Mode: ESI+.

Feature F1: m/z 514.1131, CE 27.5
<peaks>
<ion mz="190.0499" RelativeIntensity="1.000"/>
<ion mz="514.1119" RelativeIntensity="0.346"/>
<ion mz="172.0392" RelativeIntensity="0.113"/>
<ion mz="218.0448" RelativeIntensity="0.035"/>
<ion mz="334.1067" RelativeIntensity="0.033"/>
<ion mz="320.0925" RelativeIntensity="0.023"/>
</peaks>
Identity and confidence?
Tentative formulas, best first: C28H20NO9+ (score 0.77, explains 100%). Assuming C28H20NO9+: assigned ions: 190.0499 C10H8NO3+, 172.0392 C10H6NO2+. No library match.

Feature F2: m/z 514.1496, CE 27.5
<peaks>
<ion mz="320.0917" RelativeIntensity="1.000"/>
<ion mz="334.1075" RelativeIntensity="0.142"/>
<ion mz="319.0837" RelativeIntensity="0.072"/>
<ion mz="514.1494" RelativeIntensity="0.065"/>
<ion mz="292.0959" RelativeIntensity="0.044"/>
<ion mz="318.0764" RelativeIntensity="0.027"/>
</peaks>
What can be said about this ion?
Tentative formulas, best first: C29H24NO8+ (score 0.79, explains 100%). Top candidate: [M+H]+ of C29H23NO8. Assuming C29H24NO8+: assigned ions: 334.1075 C20H16NO4+, 320.0917 C19H14NO4+, 292.0959 C18H14NO3+. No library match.

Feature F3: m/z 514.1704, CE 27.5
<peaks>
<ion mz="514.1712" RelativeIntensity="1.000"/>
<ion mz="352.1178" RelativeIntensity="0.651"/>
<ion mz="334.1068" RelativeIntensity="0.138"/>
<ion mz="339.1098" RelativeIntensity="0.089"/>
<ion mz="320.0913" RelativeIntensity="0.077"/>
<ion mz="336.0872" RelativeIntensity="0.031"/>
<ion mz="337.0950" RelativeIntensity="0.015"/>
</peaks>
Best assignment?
Losses from the precursor: C6H10O5 to 352.1178, C6H12O6 to 334.1068. Tentative formulas, best first: C26H28NO10+ (score 0.87, explains 83%). Assuming C26H28NO10+: fragments: 352.1178 C20H18NO5+, 336.0872 C19H14NO5+, 334.1068 C20H16NO4+, 320.0913 C19H14NO4+. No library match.

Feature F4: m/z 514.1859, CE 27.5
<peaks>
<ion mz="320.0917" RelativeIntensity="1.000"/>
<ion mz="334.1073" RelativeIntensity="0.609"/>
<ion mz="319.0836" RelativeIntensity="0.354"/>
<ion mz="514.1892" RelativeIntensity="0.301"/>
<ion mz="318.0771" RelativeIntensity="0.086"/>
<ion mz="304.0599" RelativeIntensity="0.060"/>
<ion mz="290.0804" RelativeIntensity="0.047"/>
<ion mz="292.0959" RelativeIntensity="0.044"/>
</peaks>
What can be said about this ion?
Tentative formulas, best first: C30H28NO7+ (score 0.79, explains 100%). Top candidate: [M+H]+ of C30H27NO7. Assuming C30H28NO7+: assigned ions: 334.1073 C20H16NO4+, 320.0917 C19H14NO4+, 318.0771 C19H12NO4+, 304.0599 C18H10NO4+, 292.0959 C18H14NO3+, 290.0804 C18H12NO3+. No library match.

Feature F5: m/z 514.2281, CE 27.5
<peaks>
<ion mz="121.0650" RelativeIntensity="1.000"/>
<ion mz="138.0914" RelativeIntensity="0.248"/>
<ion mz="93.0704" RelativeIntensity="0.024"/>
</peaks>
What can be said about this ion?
Best ion formula, uncertain: C24H36NO11+.
Peaks: 138.0914 = C8H12NO+; 121.0650 = C8H9O+

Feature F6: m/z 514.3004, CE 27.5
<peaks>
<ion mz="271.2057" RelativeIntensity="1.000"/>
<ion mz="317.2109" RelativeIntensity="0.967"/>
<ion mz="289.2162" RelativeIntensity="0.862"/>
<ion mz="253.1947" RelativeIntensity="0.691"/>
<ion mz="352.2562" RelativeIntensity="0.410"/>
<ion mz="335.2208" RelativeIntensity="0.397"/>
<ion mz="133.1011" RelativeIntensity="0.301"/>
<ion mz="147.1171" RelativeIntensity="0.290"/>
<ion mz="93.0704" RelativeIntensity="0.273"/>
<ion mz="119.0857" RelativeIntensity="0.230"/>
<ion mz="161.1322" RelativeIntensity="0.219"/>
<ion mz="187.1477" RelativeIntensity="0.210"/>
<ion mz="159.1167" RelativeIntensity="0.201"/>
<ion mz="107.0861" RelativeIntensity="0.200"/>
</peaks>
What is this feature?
Ion C26H44NO9+, likely [M+NH4]+ of C26H40O9; structure open.
Peaks: 335.2208 = C20H31O4+; 317.2109 = C20H29O3+; 289.2162 = C19H29O2+; 271.2057 = C19H27O+; 253.1947 = C19H25+; 187.1477 = C14H19+; 161.1322 = C12H17+; 159.1167 = C12H15+; 147.1171 = C11H15+; 133.1011 = C10H13+; 119.0857 = C9H11+; 107.0861 = C8H11+; 93.0704 = C7H9+
Ranked candidates for C26H40O9 [M+NH4]+: CC1(CCOC2OC(CO)C(O)C(O)C2O)C=C2C(=O)CC3C(C)(C(=O)O)CCCC3(C)C2CC1: 20%; CC1(C)C(=O)C=C2CCC3C(C)(C(=O)OC4OC(CO)C(O)C(O)C4O)CCCC3(C)C2CC1O: 6%; something else: 74%

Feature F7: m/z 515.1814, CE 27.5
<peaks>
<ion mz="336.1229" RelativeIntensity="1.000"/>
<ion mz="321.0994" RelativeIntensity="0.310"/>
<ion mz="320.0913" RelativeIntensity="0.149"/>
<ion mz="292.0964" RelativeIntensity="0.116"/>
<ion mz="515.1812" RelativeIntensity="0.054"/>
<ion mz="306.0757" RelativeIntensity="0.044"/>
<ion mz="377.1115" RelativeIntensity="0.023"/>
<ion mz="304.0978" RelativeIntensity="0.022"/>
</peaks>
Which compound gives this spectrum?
Tentative formulas, best first: C29H27N2O7+ (score 0.39, explains 91%). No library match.

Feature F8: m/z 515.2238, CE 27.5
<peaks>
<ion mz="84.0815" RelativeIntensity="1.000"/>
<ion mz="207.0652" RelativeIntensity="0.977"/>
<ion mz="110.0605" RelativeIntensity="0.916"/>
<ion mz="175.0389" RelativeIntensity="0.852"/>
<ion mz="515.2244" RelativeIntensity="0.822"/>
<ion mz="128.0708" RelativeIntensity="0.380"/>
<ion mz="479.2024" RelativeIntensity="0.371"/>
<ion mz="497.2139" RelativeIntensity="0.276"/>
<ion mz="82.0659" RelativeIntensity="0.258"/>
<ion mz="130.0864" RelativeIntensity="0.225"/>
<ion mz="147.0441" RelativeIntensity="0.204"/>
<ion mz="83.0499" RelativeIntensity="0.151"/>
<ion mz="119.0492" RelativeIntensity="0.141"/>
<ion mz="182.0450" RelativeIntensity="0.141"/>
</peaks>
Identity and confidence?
Ion C23H35N2O11+, likely [M+H]+ of C23H34N2O11; structure open.
Peaks: 515.2244 = precursor; 497.2139 = C23H33N2O10+ (loss of H2O); 479.2024 = C23H31N2O9+ (loss of 2 H2O); 207.0652 = C11H11O4+; 182.0450 = C8H8NO4+; 175.0389 = C10H7O3+; 147.0441 = C9H7O2+; 130.0864 = C6H12NO2+; 128.0708 = C6H10NO2+; 119.0492 = C8H7O+; 110.0605 = C6H8NO+; 84.0815 = C5H10N+; 83.0499 = C5H7O+; 82.0659 = C5H8N+

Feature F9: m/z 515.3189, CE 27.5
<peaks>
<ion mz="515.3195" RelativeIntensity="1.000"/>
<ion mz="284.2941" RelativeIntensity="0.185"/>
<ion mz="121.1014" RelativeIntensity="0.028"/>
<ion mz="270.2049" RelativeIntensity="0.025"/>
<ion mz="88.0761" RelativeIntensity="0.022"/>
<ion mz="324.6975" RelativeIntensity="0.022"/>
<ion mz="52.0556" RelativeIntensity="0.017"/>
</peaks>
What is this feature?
Fragments with one fitting formula: 121.1014 C9H13+, 88.0761 C4H10NO+. Formula: undetermined. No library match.

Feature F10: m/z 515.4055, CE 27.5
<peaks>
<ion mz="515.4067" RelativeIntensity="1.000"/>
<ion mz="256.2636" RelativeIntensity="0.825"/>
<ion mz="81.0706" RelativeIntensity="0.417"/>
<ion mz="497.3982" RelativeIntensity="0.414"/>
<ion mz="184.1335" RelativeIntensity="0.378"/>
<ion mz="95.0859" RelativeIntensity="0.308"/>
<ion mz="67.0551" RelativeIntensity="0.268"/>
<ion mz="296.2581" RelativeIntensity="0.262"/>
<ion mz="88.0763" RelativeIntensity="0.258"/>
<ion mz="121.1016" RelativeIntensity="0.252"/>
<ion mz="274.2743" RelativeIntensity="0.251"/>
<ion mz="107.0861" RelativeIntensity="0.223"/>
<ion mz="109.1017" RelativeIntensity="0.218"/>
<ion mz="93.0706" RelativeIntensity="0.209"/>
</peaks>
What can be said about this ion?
Fragments with one fitting formula: 121.1016 C9H13+, 109.1017 C8H13+, 107.0861 C8H11+, 95.0859 C7H11+, 93.0706 C7H9+, 88.0763 C4H10NO+, 81.0706 C6H9+. Formula: undetermined. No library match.

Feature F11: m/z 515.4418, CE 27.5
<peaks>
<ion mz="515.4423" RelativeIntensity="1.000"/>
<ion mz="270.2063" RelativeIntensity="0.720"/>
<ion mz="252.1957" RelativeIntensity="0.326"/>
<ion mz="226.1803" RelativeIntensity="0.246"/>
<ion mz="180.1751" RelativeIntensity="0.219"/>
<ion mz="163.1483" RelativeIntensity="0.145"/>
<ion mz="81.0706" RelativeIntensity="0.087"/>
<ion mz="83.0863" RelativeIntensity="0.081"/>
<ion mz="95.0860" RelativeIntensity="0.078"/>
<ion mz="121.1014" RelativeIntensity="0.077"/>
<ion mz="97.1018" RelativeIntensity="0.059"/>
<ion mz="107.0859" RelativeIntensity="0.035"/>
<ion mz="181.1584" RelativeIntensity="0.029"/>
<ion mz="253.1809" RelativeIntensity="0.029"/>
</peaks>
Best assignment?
Ion C29H59N2O5+, likely [M+NH4]+ of C29H55NO5; structure open.
Peaks: 515.4423 = precursor; 270.2063 = C15H28NO3+; 253.1809 = C15H25O3+; 252.1957 = C15H26NO2+; 226.1803 = C13H24NO2+; 181.1584 = C12H21O+; 180.1751 = C12H22N+; 163.1483 = C12H19+; 121.1014 = C9H13+; 107.0859 = C8H11+; 97.1018 = C7H13+; 95.0860 = C7H11+; 83.0863 = C6H11+; 81.0706 = C6H9+
Ranked candidates for C29H55NO5 [M+NH4]+: 2-(7-tetradecanoyloxytridecanoylamino)acetic acid, CCCCCCCCCCCCCC(=O)OC(CCCCCC)CCCCCC(=O)NCC(=O)O: 20%; 2-(7-pentadecanoyloxydodecanoylamino)acetic acid, CCCCCCCCCCCCCCC(=O)OC(CCCCC)CCCCCC(=O)NCC(=O)O: 15%; 2-(7-hexadecanoyloxyundecanoylamino)acetic acid, CCCCCCCCCCCCCCCC(=O)OC(CCCC)CCCCCC(=O)NCC(=O)O: 6%; 2-(8-undecanoyloxyhexadecanoylamino)acetic acid, CCCCCCCCCCC(=O)OC(CCCCCCCC)CCCCCCC(=O)NCC(=O)O: 6%; something else: 53%

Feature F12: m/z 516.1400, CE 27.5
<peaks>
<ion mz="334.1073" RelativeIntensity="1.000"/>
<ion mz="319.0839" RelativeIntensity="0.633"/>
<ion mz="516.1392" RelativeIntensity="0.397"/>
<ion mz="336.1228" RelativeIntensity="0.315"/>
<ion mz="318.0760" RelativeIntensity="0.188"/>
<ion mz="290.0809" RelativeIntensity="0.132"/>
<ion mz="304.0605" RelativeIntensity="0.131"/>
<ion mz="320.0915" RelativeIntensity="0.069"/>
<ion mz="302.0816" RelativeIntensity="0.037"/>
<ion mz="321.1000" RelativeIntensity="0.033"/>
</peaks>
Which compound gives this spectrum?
Tentative formulas, best first: C27H22N3O8+ (score 0.22, explains 100%). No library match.

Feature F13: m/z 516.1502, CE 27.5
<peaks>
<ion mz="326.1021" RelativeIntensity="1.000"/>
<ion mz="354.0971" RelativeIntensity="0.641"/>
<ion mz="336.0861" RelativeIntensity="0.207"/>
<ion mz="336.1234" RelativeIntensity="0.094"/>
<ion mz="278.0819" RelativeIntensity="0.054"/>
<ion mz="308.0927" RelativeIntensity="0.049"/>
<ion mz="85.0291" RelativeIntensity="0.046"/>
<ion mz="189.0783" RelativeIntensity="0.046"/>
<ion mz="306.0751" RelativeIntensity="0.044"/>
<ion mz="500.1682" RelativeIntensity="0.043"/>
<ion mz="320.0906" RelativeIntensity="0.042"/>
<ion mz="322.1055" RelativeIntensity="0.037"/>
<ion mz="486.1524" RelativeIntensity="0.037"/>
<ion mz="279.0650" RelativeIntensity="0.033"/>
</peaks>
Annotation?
Best ion formula, uncertain: C25H26NO11+.
Peaks: 354.0971 = C19H16NO6+; 336.1234 = C20H18NO4+; 336.0861 = C19H14NO5+; 326.1021 = C18H16NO5+; 320.0906 = C19H14NO4+; 308.0927 = C18H14NO4+; 306.0751 = C18H12NO4+; 278.0819 = C17H12NO3+; 85.0291 = C4H5O2+

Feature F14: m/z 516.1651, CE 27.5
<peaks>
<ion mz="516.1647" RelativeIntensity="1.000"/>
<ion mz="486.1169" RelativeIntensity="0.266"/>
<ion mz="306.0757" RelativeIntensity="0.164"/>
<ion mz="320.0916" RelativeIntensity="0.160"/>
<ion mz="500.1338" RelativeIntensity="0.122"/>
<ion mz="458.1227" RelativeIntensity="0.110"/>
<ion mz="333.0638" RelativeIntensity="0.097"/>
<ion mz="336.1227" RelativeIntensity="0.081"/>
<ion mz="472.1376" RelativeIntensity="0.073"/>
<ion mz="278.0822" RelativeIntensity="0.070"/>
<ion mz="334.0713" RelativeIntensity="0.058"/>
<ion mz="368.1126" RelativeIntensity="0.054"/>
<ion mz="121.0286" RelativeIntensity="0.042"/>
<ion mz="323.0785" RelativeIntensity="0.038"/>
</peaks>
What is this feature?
Best ion formula, uncertain: C29H26NO8+.
Peaks: 516.1647 = precursor; 500.1338 = C28H22NO8+ (loss of CH4); 486.1169 = C27H20NO8+ (loss of C2H6); 472.1376 = C27H22NO7+ (loss of C2H4O); 458.1227 = C26H20NO7+ (loss of C3H6O); 368.1126 = C20H18NO6+; 336.1227 = C20H18NO4+; 334.0713 = C19H12NO5+; 333.0638 = C19H11NO5+•; 323.0785 = C18H13NO5+•; 320.0916 = C19H14NO4+; 306.0757 = C18H12NO4+; 278.0822 = C17H12NO3+; 121.0286 = C7H5O2+

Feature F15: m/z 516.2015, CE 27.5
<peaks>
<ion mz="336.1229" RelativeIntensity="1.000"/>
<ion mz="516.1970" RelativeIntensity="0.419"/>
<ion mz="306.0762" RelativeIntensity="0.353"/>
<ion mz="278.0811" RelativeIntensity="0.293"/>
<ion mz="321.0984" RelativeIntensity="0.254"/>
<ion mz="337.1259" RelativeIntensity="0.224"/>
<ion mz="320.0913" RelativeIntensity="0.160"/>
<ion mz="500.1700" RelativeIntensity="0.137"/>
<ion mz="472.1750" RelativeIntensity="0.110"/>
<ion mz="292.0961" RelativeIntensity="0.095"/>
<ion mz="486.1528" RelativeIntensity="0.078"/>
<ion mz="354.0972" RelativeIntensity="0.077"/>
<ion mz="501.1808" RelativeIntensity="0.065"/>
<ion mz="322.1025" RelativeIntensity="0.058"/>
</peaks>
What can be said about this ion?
Best ion formula, uncertain: C30H30NO7+.
Peaks: 516.1970 = precursor; 500.1700 = C29H26NO7+ (loss of CH4); 472.1750 = C28H26NO6+ (loss of C2H4O); 354.0972 = C19H16NO6+; 336.1229 = C20H18NO4+; 321.0984 = C16H17O7+; 320.0913 = C19H14NO4+; 306.0762 = C18H12NO4+; 292.0961 = C18H14NO3+; 278.0811 = C17H12NO3+

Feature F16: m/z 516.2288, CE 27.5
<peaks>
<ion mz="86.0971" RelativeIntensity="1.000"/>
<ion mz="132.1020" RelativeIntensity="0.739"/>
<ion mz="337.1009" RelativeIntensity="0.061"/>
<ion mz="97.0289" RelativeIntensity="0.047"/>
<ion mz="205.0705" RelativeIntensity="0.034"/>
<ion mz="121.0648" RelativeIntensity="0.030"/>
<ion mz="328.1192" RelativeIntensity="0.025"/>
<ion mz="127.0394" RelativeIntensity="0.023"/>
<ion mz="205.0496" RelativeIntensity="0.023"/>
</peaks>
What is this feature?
Best ion formula, uncertain: C20H38NO14+.
Peaks: 132.1020 = C6H14NO2+; 97.0289 = C5H5O2+; 86.0971 = C5H12N+

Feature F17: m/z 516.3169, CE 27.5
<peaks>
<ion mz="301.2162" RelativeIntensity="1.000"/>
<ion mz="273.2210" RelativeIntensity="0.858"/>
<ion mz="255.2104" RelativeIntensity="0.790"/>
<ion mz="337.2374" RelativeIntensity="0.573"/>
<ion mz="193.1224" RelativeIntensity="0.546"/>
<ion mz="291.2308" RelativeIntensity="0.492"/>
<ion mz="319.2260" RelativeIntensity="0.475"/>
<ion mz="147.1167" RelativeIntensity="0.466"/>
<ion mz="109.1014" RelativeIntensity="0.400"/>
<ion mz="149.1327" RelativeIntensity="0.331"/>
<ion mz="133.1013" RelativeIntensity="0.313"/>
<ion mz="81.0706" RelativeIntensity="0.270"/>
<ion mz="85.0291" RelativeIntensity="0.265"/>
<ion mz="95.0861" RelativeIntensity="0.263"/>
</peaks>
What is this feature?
Ion C26H46NO9+, likely [M+NH4]+ of C26H42O9; structure open. Likely class: Prenol lipids.
Peaks: 337.2374 = C20H33O4+; 319.2260 = C20H31O3+; 273.2210 = C19H29O+; 255.2104 = C19H27+; 193.1224 = C12H17O2+; 149.1327 = C11H17+; 147.1167 = C11H15+; 133.1013 = C10H13+; 109.1014 = C8H13+; 95.0861 = C7H11+; 85.0291 = C4H5O2+; 81.0706 = C6H9+

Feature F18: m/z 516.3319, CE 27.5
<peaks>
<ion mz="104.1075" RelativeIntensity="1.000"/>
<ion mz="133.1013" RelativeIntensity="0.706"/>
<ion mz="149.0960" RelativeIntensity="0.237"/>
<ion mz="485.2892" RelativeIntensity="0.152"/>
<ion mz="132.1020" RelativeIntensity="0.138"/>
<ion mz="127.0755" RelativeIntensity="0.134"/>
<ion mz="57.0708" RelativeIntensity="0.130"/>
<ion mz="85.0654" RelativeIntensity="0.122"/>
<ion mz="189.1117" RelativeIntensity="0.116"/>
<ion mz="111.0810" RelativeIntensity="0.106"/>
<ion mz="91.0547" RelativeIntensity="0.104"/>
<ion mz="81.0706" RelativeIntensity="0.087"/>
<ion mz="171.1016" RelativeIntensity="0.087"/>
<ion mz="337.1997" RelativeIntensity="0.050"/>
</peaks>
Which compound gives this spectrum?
Best ion formula, uncertain: C30H46NO6+.
Peaks: 485.2892 = C29H41O6+ (loss of CH5N); 189.1117 = C9H17O4+; 171.1016 = C9H15O3+; 149.0960 = C10H13O+; 133.1013 = C10H13+; 127.0755 = C7H11O2+; 111.0810 = C7H11O+; 91.0547 = C7H7+; 85.0654 = C5H9O+; 81.0706 = C6H9+; 57.0708 = C4H9+

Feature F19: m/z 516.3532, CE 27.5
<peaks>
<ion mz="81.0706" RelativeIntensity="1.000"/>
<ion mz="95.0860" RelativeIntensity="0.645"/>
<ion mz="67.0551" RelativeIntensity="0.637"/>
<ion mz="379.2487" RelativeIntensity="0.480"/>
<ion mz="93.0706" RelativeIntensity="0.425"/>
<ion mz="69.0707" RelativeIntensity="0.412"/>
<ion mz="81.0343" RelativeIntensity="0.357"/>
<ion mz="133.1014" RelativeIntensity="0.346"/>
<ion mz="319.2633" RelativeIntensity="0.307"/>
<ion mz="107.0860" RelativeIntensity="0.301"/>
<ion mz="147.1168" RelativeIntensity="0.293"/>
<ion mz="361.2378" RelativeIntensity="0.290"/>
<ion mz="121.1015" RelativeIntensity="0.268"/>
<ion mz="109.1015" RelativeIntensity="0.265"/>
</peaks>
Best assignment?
Ion C27H50NO8+, likely [M+NH4]+ of C27H46O8; structure open.
Peaks: 319.2633 = C21H35O2+; 147.1168 = C11H15+; 133.1014 = C10H13+; 121.1015 = C9H13+; 109.1015 = C8H13+; 107.0860 = C8H11+; 95.0860 = C7H11+; 93.0706 = C7H9+; 81.0706 = C6H9+; 81.0343 = C5H5O+; 69.0707 = C5H9+; 67.0551 = C5H7+

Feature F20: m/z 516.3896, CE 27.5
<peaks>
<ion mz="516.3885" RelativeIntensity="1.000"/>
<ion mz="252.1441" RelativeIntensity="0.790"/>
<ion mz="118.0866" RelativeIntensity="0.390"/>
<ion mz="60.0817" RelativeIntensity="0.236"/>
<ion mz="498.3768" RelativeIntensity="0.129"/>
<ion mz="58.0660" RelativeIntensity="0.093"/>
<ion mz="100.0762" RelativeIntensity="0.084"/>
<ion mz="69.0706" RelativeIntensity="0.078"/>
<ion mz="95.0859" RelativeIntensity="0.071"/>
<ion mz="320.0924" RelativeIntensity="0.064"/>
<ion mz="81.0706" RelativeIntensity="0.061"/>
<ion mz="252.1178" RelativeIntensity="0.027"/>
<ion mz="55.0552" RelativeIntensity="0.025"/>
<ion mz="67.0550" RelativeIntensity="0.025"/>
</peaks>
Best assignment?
[M+H]+ of C28H53NO7; a weak lead is LDGCC 18:1, CCCCCCCCC=CCCCCCCCC(=O)OCC(O)COC(OCC[N+](C)(C)C)C(=O)[O-] or something close to it.
Peaks: 516.3885 = precursor; 252.1441 = C10H22NO6+; 118.0866 = C5H12NO2+; 100.0762 = C5H10NO+; 95.0859 = C7H11+; 81.0706 = C6H9+; 69.0706 = C5H9+; 60.0817 = C3H10N+; 58.0660 = C3H8N+
Ranked candidates for C28H53NO7 [M+H]+: LDGCC 18:1, CCCCCCCCC=CCCCCCCCC(=O)OCC(O)COC(OCC[N+](C)(C)C)C(=O)[O-]: 27%; something else: 73%

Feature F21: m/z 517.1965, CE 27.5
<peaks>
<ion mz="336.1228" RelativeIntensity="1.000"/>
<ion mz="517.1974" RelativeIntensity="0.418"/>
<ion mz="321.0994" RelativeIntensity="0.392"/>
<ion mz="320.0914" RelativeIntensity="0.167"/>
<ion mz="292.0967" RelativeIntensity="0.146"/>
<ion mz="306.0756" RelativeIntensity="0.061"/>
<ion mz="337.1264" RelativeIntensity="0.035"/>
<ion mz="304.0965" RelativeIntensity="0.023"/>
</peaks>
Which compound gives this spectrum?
Best ion formula, uncertain: C29H29N2O7+.
Peaks: 517.1974 = precursor; 336.1228 = C20H18NO4+; 321.0994 = C19H15NO4+•; 320.0914 = C19H14NO4+; 306.0756 = C18H12NO4+; 292.0967 = C18H14NO3+

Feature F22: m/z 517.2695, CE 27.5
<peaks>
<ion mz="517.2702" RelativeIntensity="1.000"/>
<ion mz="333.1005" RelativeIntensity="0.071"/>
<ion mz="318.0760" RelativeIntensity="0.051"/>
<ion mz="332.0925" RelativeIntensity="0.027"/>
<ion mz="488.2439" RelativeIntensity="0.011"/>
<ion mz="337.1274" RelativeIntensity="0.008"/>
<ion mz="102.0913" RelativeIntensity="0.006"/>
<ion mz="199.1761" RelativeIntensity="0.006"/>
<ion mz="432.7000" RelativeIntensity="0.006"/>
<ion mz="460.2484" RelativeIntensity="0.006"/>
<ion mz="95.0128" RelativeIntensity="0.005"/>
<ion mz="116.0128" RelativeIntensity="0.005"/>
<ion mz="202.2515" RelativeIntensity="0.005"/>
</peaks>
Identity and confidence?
Tentative formulas, best first: C31H37N2O5+ (score 0.61, explains 77%). Assuming C31H37N2O5+: peaks explained: 488.2439 C30H34NO5+, 460.2484 C29H34NO4+, 332.0925 C20H14NO4+, 318.0760 C19H12NO4+, 102.0913 C5H12NO+, 95.0128 C5H3O2+. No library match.

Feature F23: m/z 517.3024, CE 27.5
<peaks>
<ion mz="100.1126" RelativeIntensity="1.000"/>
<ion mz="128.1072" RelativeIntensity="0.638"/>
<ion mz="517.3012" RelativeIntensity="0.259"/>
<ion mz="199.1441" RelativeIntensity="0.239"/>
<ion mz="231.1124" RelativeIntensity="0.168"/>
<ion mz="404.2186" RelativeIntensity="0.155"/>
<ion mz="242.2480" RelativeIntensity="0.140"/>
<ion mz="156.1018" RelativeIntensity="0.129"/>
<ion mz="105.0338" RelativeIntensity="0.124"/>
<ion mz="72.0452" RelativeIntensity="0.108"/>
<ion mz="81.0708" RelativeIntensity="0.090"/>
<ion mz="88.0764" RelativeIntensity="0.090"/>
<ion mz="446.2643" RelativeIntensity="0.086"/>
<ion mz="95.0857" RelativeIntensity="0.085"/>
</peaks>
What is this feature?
Fragments with one fitting formula: 156.1018 C8H14NO2+, 128.1072 C7H14NO+, 100.1126 C6H14N+, 95.0857 C7H11+, 88.0764 C4H10NO+. Tentative formulas, best first: C27H41N4O6+ (score 0.10, explains 81%). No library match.

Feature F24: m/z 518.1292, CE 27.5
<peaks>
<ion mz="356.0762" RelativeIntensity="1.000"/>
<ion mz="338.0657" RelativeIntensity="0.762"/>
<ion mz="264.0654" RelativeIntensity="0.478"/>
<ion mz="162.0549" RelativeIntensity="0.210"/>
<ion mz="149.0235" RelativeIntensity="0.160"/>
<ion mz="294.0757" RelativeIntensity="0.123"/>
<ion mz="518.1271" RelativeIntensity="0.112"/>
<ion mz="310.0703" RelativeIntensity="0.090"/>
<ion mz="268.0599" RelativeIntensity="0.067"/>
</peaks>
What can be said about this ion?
Best ion formula, uncertain: C24H24NO12+.
Peaks: 518.1271 = precursor; 356.0762 = C18H14NO7+; 338.0657 = C18H12NO6+; 310.0703 = C17H12NO5+; 294.0757 = C17H12NO4+; 268.0599 = C15H10NO4+; 264.0654 = C16H10NO3+; 162.0549 = C9H8NO2+; 149.0235 = C8H5O3+

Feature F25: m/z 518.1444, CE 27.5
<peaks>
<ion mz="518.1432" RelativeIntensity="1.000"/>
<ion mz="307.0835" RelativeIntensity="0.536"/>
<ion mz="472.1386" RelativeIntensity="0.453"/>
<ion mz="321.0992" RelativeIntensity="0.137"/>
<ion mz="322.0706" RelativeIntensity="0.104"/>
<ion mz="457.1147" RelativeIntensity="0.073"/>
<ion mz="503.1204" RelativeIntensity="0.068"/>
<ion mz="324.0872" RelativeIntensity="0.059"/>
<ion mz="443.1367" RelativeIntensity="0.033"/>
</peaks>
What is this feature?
Losses from the precursor: CH2O2 to 472.1386. Tentative formulas, best first: C28H24NO9+ (score 0.88, explains 95%); C20H28N3O11S+ (score 0.08, explains 100%). Top candidate: [M+H]+ of C28H23NO9. Assuming C28H24NO9+: peaks explained: 472.1386 C27H22NO7+, 324.0872 C18H14NO5+, 322.0706 C18H12NO5+. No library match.

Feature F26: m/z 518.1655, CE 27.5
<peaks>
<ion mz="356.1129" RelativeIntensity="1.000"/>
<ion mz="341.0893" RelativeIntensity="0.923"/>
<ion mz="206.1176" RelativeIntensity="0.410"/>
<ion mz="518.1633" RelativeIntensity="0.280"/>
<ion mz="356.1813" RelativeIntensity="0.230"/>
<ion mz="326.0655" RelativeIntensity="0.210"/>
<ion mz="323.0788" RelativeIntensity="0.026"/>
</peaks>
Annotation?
Best ion formula, uncertain: C25H28NO11+.
Peaks: 518.1633 = precursor; 356.1129 = C19H18NO6+; 341.0893 = C18H15NO6+•; 326.0655 = C17H12NO6+; 206.1176 = C12H16NO2+

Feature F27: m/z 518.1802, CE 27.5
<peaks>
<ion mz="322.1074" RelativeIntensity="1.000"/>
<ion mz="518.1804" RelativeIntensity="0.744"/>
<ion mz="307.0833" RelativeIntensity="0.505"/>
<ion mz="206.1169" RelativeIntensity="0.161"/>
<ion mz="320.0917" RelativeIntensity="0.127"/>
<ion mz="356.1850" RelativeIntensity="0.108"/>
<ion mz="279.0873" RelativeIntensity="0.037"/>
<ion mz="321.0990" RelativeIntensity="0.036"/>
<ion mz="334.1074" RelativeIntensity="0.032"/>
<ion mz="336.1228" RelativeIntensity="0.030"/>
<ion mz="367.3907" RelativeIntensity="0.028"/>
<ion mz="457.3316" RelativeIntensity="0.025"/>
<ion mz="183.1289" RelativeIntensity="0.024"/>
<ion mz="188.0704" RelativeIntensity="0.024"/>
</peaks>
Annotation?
Tentative formulas, best first: C29H28NO8+ (score 0.62, explains 83%). Top candidate: [M+H]+ of C29H27NO8. Assuming C29H28NO8+: fragments: 322.1074 C19H16NO4+, 320.0917 C19H14NO4+, 206.1169 C12H16NO2+. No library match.

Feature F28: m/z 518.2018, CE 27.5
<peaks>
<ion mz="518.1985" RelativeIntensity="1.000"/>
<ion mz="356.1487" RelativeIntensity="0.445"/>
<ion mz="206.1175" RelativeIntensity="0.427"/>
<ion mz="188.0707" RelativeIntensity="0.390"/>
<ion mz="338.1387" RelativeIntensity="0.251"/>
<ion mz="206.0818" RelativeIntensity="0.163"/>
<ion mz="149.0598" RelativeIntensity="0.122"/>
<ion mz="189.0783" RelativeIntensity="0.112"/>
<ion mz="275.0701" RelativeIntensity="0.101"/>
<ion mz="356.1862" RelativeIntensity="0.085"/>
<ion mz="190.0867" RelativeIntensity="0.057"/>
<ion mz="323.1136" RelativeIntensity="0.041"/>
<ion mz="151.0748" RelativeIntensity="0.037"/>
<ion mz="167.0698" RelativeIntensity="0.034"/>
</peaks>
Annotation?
Losses from the precursor: C6H10O5 to 356.1487, C6H12O6 to 338.1387. Formula: undetermined. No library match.

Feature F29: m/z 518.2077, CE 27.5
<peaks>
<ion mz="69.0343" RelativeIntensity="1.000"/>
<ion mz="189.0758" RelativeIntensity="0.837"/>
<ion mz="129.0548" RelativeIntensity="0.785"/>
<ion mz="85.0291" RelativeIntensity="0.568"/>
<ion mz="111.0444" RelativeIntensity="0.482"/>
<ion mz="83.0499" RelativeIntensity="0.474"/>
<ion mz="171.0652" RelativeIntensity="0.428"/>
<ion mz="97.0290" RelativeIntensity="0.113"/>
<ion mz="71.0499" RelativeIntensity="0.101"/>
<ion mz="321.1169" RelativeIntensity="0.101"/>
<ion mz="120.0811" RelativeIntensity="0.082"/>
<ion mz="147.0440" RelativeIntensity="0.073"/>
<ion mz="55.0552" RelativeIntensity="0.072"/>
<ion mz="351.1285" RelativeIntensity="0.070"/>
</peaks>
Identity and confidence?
[M+NH4]+ of C19H32O15; a weak lead is CC(=O)OC1C(C)OC(OC2C(O)OC(CO)C(O)C2OC2OCC(O)C(O)C2O)C(O)C1O or something close to it. Likely class: Organooxygen compounds.
Peaks: 351.1285 = C14H23O10+; 321.1169 = C13H21O9+; 189.0758 = C8H13O5+; 171.0652 = C8H11O4+; 147.0440 = C9H7O2+; 129.0548 = C6H9O3+; 111.0444 = C6H7O2+; 97.0290 = C5H5O2+; 85.0291 = C4H5O2+; 83.0499 = C5H7O+; 71.0499 = C4H7O+; 69.0343 = C4H5O+; 55.0552 = C4H7+

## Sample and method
Organism listed for the study: Coptis chinensis
Mass spectrometer: Q Exactive
Data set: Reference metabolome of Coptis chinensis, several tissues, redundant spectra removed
